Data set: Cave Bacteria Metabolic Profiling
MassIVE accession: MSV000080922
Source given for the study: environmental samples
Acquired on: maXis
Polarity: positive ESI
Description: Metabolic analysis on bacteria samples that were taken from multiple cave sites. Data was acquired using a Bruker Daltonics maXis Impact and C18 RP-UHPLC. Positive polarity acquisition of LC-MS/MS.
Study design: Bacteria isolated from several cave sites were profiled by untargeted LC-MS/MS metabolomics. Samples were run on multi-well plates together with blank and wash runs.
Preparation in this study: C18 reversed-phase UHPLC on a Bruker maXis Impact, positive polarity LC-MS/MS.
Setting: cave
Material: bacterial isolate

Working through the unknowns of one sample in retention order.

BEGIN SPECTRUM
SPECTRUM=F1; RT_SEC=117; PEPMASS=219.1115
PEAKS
(104.060;5)
(107.050;11) C7H7O+
(115.055;7) C9H7+
(117.071;13) C9H9+
(118.062;6)
(128.049;5) C9H6N+
(130.064;9) C9H8N+
(143.072;25)
(144.081;100) C10H10N+
(145.084;32)
(155.059;7) C10H7N2+
(156.065;7)
(181.012;5)
(208.997;5)
END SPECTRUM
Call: Best ion formula, uncertain: C12H15N2O2+. A better scan would help confirm this.

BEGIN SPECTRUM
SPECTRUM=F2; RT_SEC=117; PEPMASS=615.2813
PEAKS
(129.103;15) C6H13N2O+
(150.059;13) C5H12NO2S+
(195.114;7)
(209.092;9) C10H13N2O3+
(222.124;9) C11H16N3O2+
(240.135;14)
(247.111;100)
(248.114;14)
(249.109;7)
(286.143;6)
(351.162;13)
(352.173;5)
(369.177;16)
(615.280;23) C26H43N6O9S+ (precursor)
END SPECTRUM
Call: Likely formula C26H42N6O9S ([M+H]+, ion C26H43N6O9S+). Likely class: Polypeptides.

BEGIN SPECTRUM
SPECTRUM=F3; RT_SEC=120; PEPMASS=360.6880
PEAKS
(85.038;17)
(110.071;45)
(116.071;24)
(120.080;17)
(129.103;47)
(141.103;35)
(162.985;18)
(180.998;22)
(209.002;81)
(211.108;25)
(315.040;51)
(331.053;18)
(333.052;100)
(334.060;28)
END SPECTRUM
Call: Low-mass fragments fit 116.071 C5H10NO2+, 85.038 C3H5N2O+.
